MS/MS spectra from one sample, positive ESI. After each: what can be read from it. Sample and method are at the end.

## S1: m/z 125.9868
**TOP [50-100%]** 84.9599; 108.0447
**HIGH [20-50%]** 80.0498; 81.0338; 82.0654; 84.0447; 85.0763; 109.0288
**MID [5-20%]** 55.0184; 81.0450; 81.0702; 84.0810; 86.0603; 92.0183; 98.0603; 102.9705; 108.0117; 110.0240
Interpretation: Formula: undetermined. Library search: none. Retention 142 s.

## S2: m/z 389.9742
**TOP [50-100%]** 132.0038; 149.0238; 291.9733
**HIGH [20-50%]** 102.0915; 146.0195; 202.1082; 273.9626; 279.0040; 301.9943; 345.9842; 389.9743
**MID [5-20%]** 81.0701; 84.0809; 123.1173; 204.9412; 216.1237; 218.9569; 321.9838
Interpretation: Losses from the precursor: CO2 to 345.9842. Low-mass fragments fit 123.1173 C9H15+, 84.0809 C5H10N+, 81.0701 C6H9+. Often a marker: 84.0809 (lysine or pipecolate immonium); isomers are possible. Formula: undetermined. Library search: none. Retention 143 s.

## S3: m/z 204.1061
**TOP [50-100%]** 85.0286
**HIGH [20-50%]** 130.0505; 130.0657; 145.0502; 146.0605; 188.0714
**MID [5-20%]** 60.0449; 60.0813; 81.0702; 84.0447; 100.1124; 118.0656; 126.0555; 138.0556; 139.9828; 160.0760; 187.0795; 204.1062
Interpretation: Ion formula probably C9H18NO2S+. This spectrum alone may not be enough to confirm it. Retention 142 s.

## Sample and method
Species: Mus musculus
Acquired on: Q Exactive
Preparation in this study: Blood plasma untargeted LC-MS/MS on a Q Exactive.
Sample: time: 10 weeks; material: blood plasma
Data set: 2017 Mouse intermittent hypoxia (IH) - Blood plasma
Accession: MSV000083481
